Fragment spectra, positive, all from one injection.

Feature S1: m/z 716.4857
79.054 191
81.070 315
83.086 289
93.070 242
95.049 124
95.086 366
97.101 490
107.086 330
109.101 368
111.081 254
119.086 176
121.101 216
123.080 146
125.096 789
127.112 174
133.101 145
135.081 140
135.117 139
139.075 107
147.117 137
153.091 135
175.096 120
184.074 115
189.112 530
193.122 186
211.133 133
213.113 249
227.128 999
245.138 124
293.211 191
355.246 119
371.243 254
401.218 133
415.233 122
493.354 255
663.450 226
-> Formula candidates: C38H71NO9P+, score 0.61. The first would be C38H70NO9P as [M+H]+. If C38H71NO9P+: fragments: 493.354 C29H49O6+, 371.243 C20H35O6+, 293.211 C18H29O3+, 245.138 C12H21O5+, 227.128 C12H19O4+, 213.113 C11H17O4+, 211.133 C12H19O3+, 193.122 C12H17O2+, 189.112 C9H17O4+, 184.074 C5H15NO4P+, 175.096 C8H15O4+, 153.091 C9H13O2+, 139.075 C8H11O2+, 135.117 C10H15+, 127.112 C8H15O+, 119.086 C9H11+, 111.081 C7H11O+, 109.101 C8H13+, 107.086 C8H11+, 97.101 C7H13+, 95.086 C7H11+, 95.049 C6H7O+, 93.070 C7H9+, 83.086 C6H11+, 81.070 C6H9+, 79.054 C6H7+. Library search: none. RT 415 s.

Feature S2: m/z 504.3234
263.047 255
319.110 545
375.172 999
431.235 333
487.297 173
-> Tentatively CC(C)(C)c1cc2c(c(C(C)(C)C)c1)OP(=O)(O)Oc1c(cc(C(C)(C)C)cc1C(C)(C)C)C2 (C29H43O4P, [M+NH4]+). RT 415 s.
Ranked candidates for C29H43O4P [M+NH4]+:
  CC(C)(C)c1cc2c(c(C(C)(C)C)c1)OP(=O)(O)Oc1c(cc(C(C)(C)C)cc1C(C)(C)C)C2 (63%)
  other (37%)
Peak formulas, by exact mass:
  m/z 263.047 C13H12O4P+
  m/z 319.110 C17H20O4P+
  m/z 375.172 C21H28O4P+
  m/z 431.235 C25H36O4P+ loss of C4H11N
  m/z 487.297 C29H44O4P+ loss of NH3

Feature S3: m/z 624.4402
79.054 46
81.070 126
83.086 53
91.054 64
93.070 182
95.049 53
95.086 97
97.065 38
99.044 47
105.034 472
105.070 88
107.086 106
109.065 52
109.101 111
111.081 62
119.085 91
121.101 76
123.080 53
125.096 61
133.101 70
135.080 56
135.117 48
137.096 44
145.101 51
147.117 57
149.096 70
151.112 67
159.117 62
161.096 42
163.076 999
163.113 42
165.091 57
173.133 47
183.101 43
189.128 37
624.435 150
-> Formula candidates: C35H63NO6P+, score 0.72; C42H58NO3+, score 0.21. The first would be C35H62NO6P as [M+H]+. If C35H63NO6P+: main product ions: 183.101 C10H15O3+, 173.133 C13H17+, 165.091 C10H13O2+, 163.113 C11H15O+, 163.076 C10H11O2+, 161.096 C11H13O+, 159.117 C12H15+, 151.112 C10H15O+, 137.096 C9H13O+, 135.117 C10H15+, 119.085 C9H11+, 111.081 C7H11O+, 109.101 C8H13+, 109.065 C7H9O+, 107.086 C8H11+, 105.070 C8H9+, 105.034 C7H5O+, 99.044 C5H7O2+, 95.086 C7H11+, 95.049 C6H7O+, 93.070 C7H9+, 91.054 C7H7+, 83.086 C6H11+, 81.070 C6H9+, 79.054 C6H7+. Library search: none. RT 416 s.

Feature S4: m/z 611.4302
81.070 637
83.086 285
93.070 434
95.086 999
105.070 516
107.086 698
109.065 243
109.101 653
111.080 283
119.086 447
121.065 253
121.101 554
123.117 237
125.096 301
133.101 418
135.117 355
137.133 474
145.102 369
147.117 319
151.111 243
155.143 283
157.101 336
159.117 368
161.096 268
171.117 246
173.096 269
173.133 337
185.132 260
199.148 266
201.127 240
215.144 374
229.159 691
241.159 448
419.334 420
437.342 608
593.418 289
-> Tentative composition C38H59O6+. This scan alone may not settle the call. RT 416 s.
Peak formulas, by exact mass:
  m/z 81.070 C6H9+
  m/z 83.086 C6H11+
  m/z 93.070 C7H9+
  m/z 95.086 C7H11+
  m/z 105.070 C8H9+
  m/z 107.086 C8H11+
  m/z 109.065 C7H9O+
  m/z 109.101 C8H13+
  m/z 111.080 C7H11O+
  m/z 119.086 C9H11+
  m/z 121.065 C8H9O+
  m/z 123.117 C9H15+
  m/z 135.117 C10H15+
  m/z 137.133 C10H17+
  m/z 151.111 C10H15O+
  m/z 155.143 C10H19O+
  m/z 157.101 C12H13+
  m/z 159.117 C12H15+
  m/z 161.096 C11H13O+
  m/z 171.117 C13H15+
  m/z 173.096 C12H13O+
  m/z 173.133 C13H17+
  m/z 185.132 C14H17+
  m/z 199.148 C15H19+
  m/z 201.127 C14H17O+
  m/z 215.144 C15H19O+
  m/z 229.159 C16H21O+
  m/z 241.159 C17H21O+
  m/z 437.342 C30H45O2+
  m/z 593.418 C38H57O5+ loss of H2O

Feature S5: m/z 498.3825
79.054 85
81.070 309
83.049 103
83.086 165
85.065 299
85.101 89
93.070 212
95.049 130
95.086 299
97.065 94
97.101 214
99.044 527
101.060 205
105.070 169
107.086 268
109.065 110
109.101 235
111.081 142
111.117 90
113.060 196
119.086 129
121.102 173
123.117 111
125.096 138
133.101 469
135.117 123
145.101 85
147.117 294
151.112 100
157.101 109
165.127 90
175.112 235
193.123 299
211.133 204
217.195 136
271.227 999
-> Low-mass fragments fit 157.101 C12H13+, 151.112 C10H15O+, 135.117 C10H15+, 123.117 C9H15+, 119.086 C9H11+, 111.117 C8H15+, 111.081 C7H11O+, 109.101 C8H13+, 109.065 C7H9O+, 107.086 C8H11+, 105.070 C8H9+, 101.060 C5H9O2+, 99.044 C5H7O2+, 97.101 C7H13+, 95.086 C7H11+, 95.049 C6H7O+, 93.070 C7H9+, 85.101 C6H13+, 85.065 C5H9O+, 83.086 C6H11+, 83.049 C5H7O+, 81.070 C6H9+, 79.054 C6H7+. Formula: undetermined. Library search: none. RT 417 s.

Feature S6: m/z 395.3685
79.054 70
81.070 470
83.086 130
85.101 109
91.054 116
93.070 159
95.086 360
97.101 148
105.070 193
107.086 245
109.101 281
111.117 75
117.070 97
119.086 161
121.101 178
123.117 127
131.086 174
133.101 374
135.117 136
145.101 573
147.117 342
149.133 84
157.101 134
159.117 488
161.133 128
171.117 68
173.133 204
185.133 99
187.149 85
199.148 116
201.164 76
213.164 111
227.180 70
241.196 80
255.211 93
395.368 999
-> Tentative composition C29H47+. Likely class: Steroids and steroid derivatives. RT 418 s.
Ranked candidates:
  Ikshusterol, CCC(CCC(C)C1CCC2C3C(O)C=C4CC(O)CCC4(C)C3CCC12C)C(C)C as [M+H-2H2O]+ (19%)
  Stigmast-4-ene-3,6-diol, CCC(CCC(C)C1CCC2C3CC(O)C4=CC(O)CCC4(C)C3CCC12C)C(C)C as [M+H-2H2O]+ (4%)
  CCC(CCC(C)C1CCC2C3C=CC4=CC=CCC4(C)C3CCC12C)C(C)C as [M+H]+ (4%)
  other (73%)
Peak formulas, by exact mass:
  m/z 79.054 C6H7+
  m/z 81.070 C6H9+
  m/z 83.086 C6H11+
  m/z 85.101 C6H13+
  m/z 91.054 C7H7+
  m/z 93.070 C7H9+
  m/z 95.086 C7H11+
  m/z 97.101 C7H13+
  m/z 105.070 C8H9+
  m/z 107.086 C8H11+
  m/z 109.101 C8H13+
  m/z 111.117 C8H15+
  m/z 117.070 C9H9+
  m/z 119.086 C9H11+
  m/z 123.117 C9H15+
  m/z 131.086 C10H11+
  m/z 135.117 C10H15+
  m/z 149.133 C11H17+
  m/z 157.101 C12H13+
  m/z 159.117 C12H15+
  m/z 161.133 C12H17+
  m/z 171.117 C13H15+
  m/z 173.133 C13H17+
  m/z 185.133 C14H17+
  m/z 187.149 C14H19+
  m/z 199.148 C15H19+
  m/z 201.164 C15H21+
  m/z 213.164 C16H21+
  m/z 227.180 C17H23+
  m/z 241.196 C18H25+
  m/z 255.211 C19H27+
  m/z 395.368 C29H47+ precursor

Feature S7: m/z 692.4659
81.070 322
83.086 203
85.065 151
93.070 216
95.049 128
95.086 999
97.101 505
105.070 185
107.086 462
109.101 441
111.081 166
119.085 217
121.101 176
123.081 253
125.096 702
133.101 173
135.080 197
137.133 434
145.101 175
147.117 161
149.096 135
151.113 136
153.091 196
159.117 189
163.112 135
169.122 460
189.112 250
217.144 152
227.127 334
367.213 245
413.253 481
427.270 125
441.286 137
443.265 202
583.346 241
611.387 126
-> Low-mass fragments fit 163.112 C11H15O+, 159.117 C12H15+, 151.113 C10H15O+, 137.133 C10H17+, 119.085 C9H11+, 111.081 C7H11O+, 109.101 C8H13+, 107.086 C8H11+, 105.070 C8H9+, 97.101 C7H13+, 95.086 C7H11+, 95.049 C6H7O+, 93.070 C7H9+, 85.065 C5H9O+, 83.086 C6H11+, 81.070 C6H9+. Formula: undetermined. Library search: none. RT 419 s.

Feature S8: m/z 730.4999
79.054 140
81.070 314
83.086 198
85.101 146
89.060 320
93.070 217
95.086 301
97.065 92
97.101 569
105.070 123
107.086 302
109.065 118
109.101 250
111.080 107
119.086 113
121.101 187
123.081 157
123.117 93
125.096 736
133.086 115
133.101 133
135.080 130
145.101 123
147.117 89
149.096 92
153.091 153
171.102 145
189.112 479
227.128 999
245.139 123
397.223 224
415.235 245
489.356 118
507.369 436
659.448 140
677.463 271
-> Low-mass fragments fit 123.117 C9H15+, 119.086 C9H11+, 109.101 C8H13+, 107.086 C8H11+, 105.070 C8H9+, 97.101 C7H13+, 95.086 C7H11+, 93.070 C7H9+, 89.060 C4H9O2+, 85.101 C6H13+, 83.086 C6H11+, 81.070 C6H9+, 79.054 C6H7+. Possible markers: 89.060 (polyethylene glycol unit). Formula candidates: C39H73NO9P+, score 0.19. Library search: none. RT 419 s.

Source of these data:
Mass spectrometer: Q Exactive
Study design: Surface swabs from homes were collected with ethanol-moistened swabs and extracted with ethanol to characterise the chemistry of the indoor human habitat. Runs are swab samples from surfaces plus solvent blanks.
Sample: run type: blank
Dataset: Homechem LCMS data
Keywords: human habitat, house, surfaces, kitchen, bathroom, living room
